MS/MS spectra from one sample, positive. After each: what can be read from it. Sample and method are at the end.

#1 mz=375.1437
m/z 375.143;31 [C20H23O7+ (precursor)] 357.133;66 [C20H21O6+ loss of H2O] 345.133;22 [C19H21O6+ loss of CH2O] 339.122;13 325.107;29 [C19H17O5+ loss of CH6O2] 315.086;21 [C17H15O6+ loss of C3H8O] 311.092;41 [C18H15O5+ loss of C2H8O2] 299.091;22 285.112;58 [C17H17O4+ loss of C3H6O3] 273.112;43 [C16H17O4+] 270.089;39 [C16H14O4+•] 253.086;98 [C16H13O3+] 240.077;14 225.091;23 [C15H13O2+] 221.060;15 210.068;20 [C14H10O2+•] 208.052;14 [C14H8O2+•] 165.070;15 [C13H9+] 161.060;75 [C10H9O2+] 149.060;18 [C9H9O2+] 137.060;100 [C8H9O2+] 73.029;92 [C3H5O2+]
ID: [M+H]+ of C20H22O7; a weak lead is COc1cc(C2Oc3c(OC)cc(C(=O)CCO)cc3C2CO)ccc1O or something close to it. Confidence 0.50. Energy setting: 27.5.
Chance of each structure for C20H22O7 [M+H]+: 0.36 COc1cc(C2Oc3c(OC)cc(C(=O)CCO)cc3C2CO)ccc1O | 0.64 not listed

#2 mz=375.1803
m/z 375.180;95 [C21H27O6+ (precursor)] 360.157;75 [C20H24O6+•] 344.161;24 343.154;62 [C20H23O5+ loss of CH4O] 319.118;19 [C17H19O6+ loss of C4H8] 311.127;18 303.086;78 [C16H15O6+ loss of C5H12] 301.106;13 299.091;16 288.098;22 288.063;37 287.091;100 [C16H15O5+ loss of C5H12O] 273.074;14 272.068;32 [C15H12O5+•] 255.065;14 245.044;19 [C13H9O5+] 243.066;18 [C14H11O4+] 242.057;17 [C14H10O4+•] 229.049;13 [C13H9O4+] 227.070;27 [C14H11O3+] 226.062;28 [C14H10O3+•] 199.076;16 [C13H11O2+]
ID: [M+H]+ of C21H26O6; a weak lead is COc1cc2c(c(OC)c1OC)-c1c(cc(O)c(O)c1O)CC(C)C(C)C2 or something close to it. Confidence 0.51. Energy setting: 27.5.

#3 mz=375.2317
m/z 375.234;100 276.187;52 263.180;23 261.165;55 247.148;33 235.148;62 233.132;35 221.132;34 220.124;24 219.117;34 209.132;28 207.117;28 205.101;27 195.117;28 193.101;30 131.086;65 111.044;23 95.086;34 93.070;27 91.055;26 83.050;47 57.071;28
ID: Candidate ion formulas, none certain: C26H31O2+ (81% of fragment height). Assuming C26H31O2+: fragments: 263.180 C20H23+, 261.165 C20H21+, 247.148 C19H19+, 235.148 C18H19+, 233.132 C18H17+, 221.132 C17H17+, 219.117 C17H15+, 207.117 C16H15+, 205.101 C16H13+, 195.117 C15H15+, 193.101 C15H13+, 131.086 C10H11+, 111.044 C6H7O2+, 95.086 C7H11+, 93.070 C7H9+, 91.055 C7H7+, 83.050 C5H7O+, 57.071 C4H9+. Energy setting: 27.5.

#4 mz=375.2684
m/z 375.268;23 [C27H35O+ (precursor)] 159.116;33 [C12H15+] 157.101;43 [C12H13+] 147.117;19 [C11H15+] 145.101;62 [C11H13+] 143.086;34 [C11H11+] 133.101;32 [C10H13+] 131.086;47 [C10H11+] 129.070;23 [C10H9+] 121.101;64 [C9H13+] 121.065;22 [C8H9O+] 119.086;93 [C9H11+] 109.102;25 [C8H13+] 107.086;50 [C8H11+] 105.070;100 [C8H9+] 95.086;46 [C7H11+] 95.050;42 [C6H7O+] 93.071;70 [C7H9+] 91.055;69 [C7H7+] 81.071;52 [C6H9+] 79.055;41 [C6H7+] 67.055;30 [C5H7+]
ID: Tentative composition C27H35O+. Confidence 0.74. Energy setting: 27.5.
Chance of each structure: 0.13 3-hydroxy-10'-apo-alpha-carotenal, CC(C=CC=O)=CC=CC=C(C)C=CC=C(C)C=CC1C(C)=CC(O)CC1(C)C as [M+H-H2O]+ | 0.09 CC(C=CC=O)=CC=CC=C(C)C=CC=C(C)C=CC1C(C)=CC=CC1(C)C as [M+H]+ (in silico) | 0.78 not listed

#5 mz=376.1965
m/z 179.107;17 [C11H15O2+] 151.039;5 [C8H7O3+] 147.081;10 [C10H11O+] 138.063;4 137.060;100 [C8H9O2+] 85.029;7 [C4H5O2+]
ID: [M+NH4]+ of C17H26O8; a weak lead is COc1cc(CCC(C)O)ccc1OC1OC(CO)C(O)C(O)C1O or something close to it. Confidence 0.52. Energy setting: 27.5.
Chance of each structure for C17H26O8 [M+NH4]+: 0.35 COc1cc(CCC(C)O)ccc1OC1OC(CO)C(O)C(O)C1O | 0.65 not listed

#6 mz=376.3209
m/z 376.321;30 [C24H42NO2+ (precursor)] 289.216;8 [C19H29O2+ loss of C5H13N] 278.248;21 [C18H32NO+ loss of C6H10O] 224.201;8 [C14H26NO+] 191.143;7 [C13H19O+] 183.117;7 [C14H15+] 165.128;67 [C11H17O+] 119.086;7 [C9H11+] 109.065;17 [C7H9O+] 107.086;9 [C8H11+] 105.070;8 [C8H9+] 95.086;15 [C7H11+] 95.050;13 [C6H7O+] 93.070;12 [C7H9+] 91.055;7 [C7H7+] 88.113;100 [C5H14N+] 86.097;14 [C5H12N+] 81.071;13 [C6H9+] 71.086;37 [C5H11+] 69.071;15 [C5H9+] 67.055;10 [C5H7+] 57.071;6 [C4H9+]
ID: Ion C24H42NO2+, likely [M+H]+ of C24H41NO2; structure open. Confidence 0.75. Energy setting: 27.5.

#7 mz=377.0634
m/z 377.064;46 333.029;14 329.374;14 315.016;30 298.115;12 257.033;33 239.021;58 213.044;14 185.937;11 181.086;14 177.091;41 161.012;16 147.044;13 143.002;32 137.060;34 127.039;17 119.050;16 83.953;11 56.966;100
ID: Fragments with one fitting formula: 137.060 C8H9O2+, 127.039 C6H7O3+. Energy setting: 27.5.

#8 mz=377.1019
m/z 377.102;100 [C22H17O6+ (precursor)] 362.078;9 [C21H14O6+•] 361.071;5 [C21H13O6+ loss of CH4] 348.059;2 347.055;23 [C20H11O6+ loss of C2H6] 345.075;11 344.068;21 [C21H12O5+•] 343.060;4 [C21H11O5+ loss of CH6O] 334.082;6 333.075;17 [C20H13O5+ loss of C2H4O] 319.060;10 [C19H11O5+ loss of C3H6O] 318.052;2 317.080;4 316.072;3 315.065;6 [C20H11O4+ loss of C2H6O2] 305.080;3 304.072;2 303.065;4 [C19H11O4+ loss of C3H6O2] 291.065;5 [C18H11O4+ loss of C4H6O2] 287.070;3 [C19H11O3+ loss of C3H6O3] 275.070;3 [C18H11O3+] 263.070;6 [C17H11O3+]
ID: Ion C22H17O6+, likely [M+H]+ of C22H16O6; structure open. Confidence 0.87. Energy setting: 27.5.

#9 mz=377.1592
m/z 199.096;5 [C10H15O4+] 181.086;39 [C10H13O3+] 180.074;5 151.075;32 [C9H11O2+] 138.063;15 137.060;100 [C8H9O2+] 131.049;5 [C9H7O+] 122.036;4 119.049;24 [C8H7O+] 91.055;18 [C7H7+] 85.029;5 [C4H5O2+]
ID: Ion C20H25O7+, likely [M+H]+ of C20H24O7; structure open. Confidence 0.84. Energy setting: 27.5.

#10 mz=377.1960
m/z 377.195;13 [C21H29O6+ (precursor)] 237.147;20 223.132;18 [C13H19O3+] 205.123;27 [C13H17O2+] 191.107;25 [C12H15O2+] 173.096;11 [C12H13O+] 168.074;5 167.070;71 [C9H11O3+] 163.112;7 [C11H15O+] 163.076;12 [C10H11O2+] 153.055;100 [C8H9O3+] 149.060;7 [C9H9O2+] 145.101;14 [C11H13+] 138.031;10 137.060;11 [C8H9O2+] 135.081;5 [C9H11O+] 123.044;15 [C7H7O2+] 121.065;5 [C8H9O+] 107.050;11 [C7H7O+] 105.070;5 [C8H9+] 91.055;5 [C7H7+] 79.055;7 [C6H7+]
ID: [M+H]+ of C21H28O6; a weak lead is Sauriol B, COc1cc(CC(C)C(C)Cc2cc(OC)c(O)c(OC)c2)cc(O)c1O or something close to it. Confidence 0.51. Energy setting: 27.5.
Chance of each structure for C21H28O6 [M+H]+: 0.16 Sauriol B, COc1cc(CC(C)C(C)Cc2cc(OC)c(O)c(OC)c2)cc(O)c1O | 0.84 not listed

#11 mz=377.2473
m/z 377.247;100 [C26H33O2+ (precursor)] 278.203;55 [C21H26+•] 277.195;26 [C21H25+] 263.179;43 [C20H23+] 249.164;25 [C19H21+] 237.164;52 [C18H21+] 235.148;41 [C18H19+] 223.148;29 [C17H19+] 221.133;34 [C17H17+] 211.148;29 [C16H19+] 209.133;28 [C16H17+] 207.117;28 [C16H15+] 197.132;25 [C15H17+] 195.117;85 [C15H15+] 193.101;29 [C15H13+] 183.117;24 [C14H15+] 181.101;28 [C14H13+] 133.101;66 [C10H13+] 111.045;28 [C6H7O2+] 95.086;47 [C7H11+] 93.071;28 [C7H9+] 83.050;57 [C5H7O+]
ID: Tentative composition C26H33O2+. Confidence 0.65. Energy setting: 27.5.

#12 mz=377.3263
m/z 377.324;5 [C21H45O5+ (precursor)] 195.123;34 [C8H19O5+] 177.113;7 167.070;5 153.055;8 151.096;6 [C6H15O4+] 133.086;40 113.133;5 [C8H17+] 107.071;7 [C4H11O3+] 99.117;6 [C7H15+] 89.060;100 85.102;48 [C6H13+] 71.086;90 [C5H11+] 69.071;9 [C5H9+] 57.071;94 [C4H9+]
ID: [M+H]+ of C21H44O5; a weak lead is 2-[2-[2-(2-tridecoxyethoxy)ethoxy]ethoxy]ethanol, CCCCCCCCCCCCCOCCOCCOCCOCCO or something close to it. Confidence 0.57. Energy setting: 27.5.
Chance of each structure for C21H44O5 [M+H]+: 0.57 2-[2-[2-(2-tridecoxyethoxy)ethoxy]ethoxy]ethanol, CCCCCCCCCCCCCOCCOCCOCCOCCO | 0.43 not listed

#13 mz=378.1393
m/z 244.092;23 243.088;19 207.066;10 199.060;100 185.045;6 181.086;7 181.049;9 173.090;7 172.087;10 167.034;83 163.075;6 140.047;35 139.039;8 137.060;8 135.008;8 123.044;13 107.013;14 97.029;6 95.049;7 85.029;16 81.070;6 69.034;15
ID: Fragments with one fitting formula: 172.087 C10H10N3+, 139.039 C7H7O3+, 123.044 C7H7O2+, 97.029 C5H5O2+, 95.049 C6H7O+, 85.029 C4H5O2+, 81.070 C6H9+. Energy setting: 27.5.

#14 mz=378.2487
m/z 182.089;5 181.086;6 [C10H13O3+] 164.079;5 163.076;7 [C10H11O2+] 153.128;100 [C10H17O+] 152.042;7 151.040;14 [C8H7O3+] 137.060;6 [C8H9O2+] 135.117;15 [C10H15+] 135.081;4 [C9H11O+] 107.086;6 [C8H11+] 107.050;10 [C7H7O+] 105.070;5 [C8H9+] 95.050;4 [C6H7O+] 93.070;13 [C7H9+] 91.055;5 [C7H7+] 81.071;9 [C6H9+] 79.055;5 [C6H7+] 71.050;11 [C4H7O+]
ID: Ion C18H36NO7+, likely [M+NH4]+ of C18H32O7; structure open. Confidence 0.85. Energy setting: 27.5.

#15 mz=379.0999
m/z 379.100;100 [C16H20NaO9+ (precursor)] 356.911;1 313.070;1 301.072;1 [C16H13O6+ loss of H7NaO3] 217.048;2 [C10H10NaO4+] 201.111;2 199.149;1 185.042;3 [C6H10NaO5+] 183.102;3 [C10H15O3+] 182.089;1 181.085;1 [C10H13O3+] 165.092;2 [C10H13O2+] 147.044;2 [C9H7O2+] 137.096;1 [C9H13O+] 111.081;1 [C7H11O+] 98.975;1 95.087;1 [C7H11+] 91.055;1 [C7H7+] 85.029;1 [C4H5O2+] 57.035;1
ID: Ion C16H20NaO9+, likely [M+Na]+ of C16H20O9; structure open. Confidence 0.79. Energy setting: 27.5.
Chance of each structure for C16H20O9 [M+Na]+: 0.08 Feruloyl Hexoside, COc1cc(C=CC(=O)OC2OC(CO)C(O)C(O)C2O)ccc1O | 0.05 COc1cc(C=CC(=O)O)ccc1OC1OC(CO)C(O)C(O)C1O | 0.04 Gentiopicroside, C=CC1C2=CCOC(=O)C2=COC1OC1OC(CO)C(O)C(O)C1O | 0.83 not listed

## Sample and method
Study organism: Schisandra chinensis
Instrument: Q Exactive
Project: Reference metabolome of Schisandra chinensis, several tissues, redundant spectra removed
